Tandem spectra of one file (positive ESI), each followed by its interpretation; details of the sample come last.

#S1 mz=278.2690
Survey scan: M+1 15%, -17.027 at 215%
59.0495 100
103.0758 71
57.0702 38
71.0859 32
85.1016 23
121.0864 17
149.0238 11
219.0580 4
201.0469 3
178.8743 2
[M+NH4]+ of C15H32O3; a weak lead is 1-[2-(2-methoxyethoxy)ethoxy]decane, CCCCCCCCCCOCCOCCOC or something close to it. Likely class: Organooxygen compounds. It comes off at 15.0 min. Collision energy 35.
Ranked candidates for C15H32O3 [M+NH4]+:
- 1-[2-(2-methoxyethoxy)ethoxy]decane, CCCCCCCCCCOCCOCCOC 0.52
- 2-(1-decoxypropan-2-yloxy)ethanol, CCCCCCCCCCOCC(C)OCCO 0.04
- something else 0.44
Peak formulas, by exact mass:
- 57.0702: C4H9+
- 59.0495: C3H7O+
- 71.0859: C5H11+
- 85.1016: C6H13+
- 103.0758: C5H11O2+
- 121.0864: C5H13O3+

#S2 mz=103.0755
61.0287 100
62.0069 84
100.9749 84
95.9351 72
Ion formula C5H11O2+; adduct and structure open. May be an in-source fragment. Much of the strong signal is not assigned to this ion. It comes off at 15.0 min. Collision energy 35.

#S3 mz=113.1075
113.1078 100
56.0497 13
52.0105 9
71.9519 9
Ion C6H13N2+, likely [M+H]+ of C6H12N2; structure open. The spectrum may be mixed. It comes off at 15.0 min. Collision energy 35.

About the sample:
Organism: Vibrio cholerae
MS platform: Thermo Fusion Orbitrap
Run details: genotype: wild type; method: hilic pos; strain: N16961 background; material: bacterial cells; sample source: Bacterial origin
Project: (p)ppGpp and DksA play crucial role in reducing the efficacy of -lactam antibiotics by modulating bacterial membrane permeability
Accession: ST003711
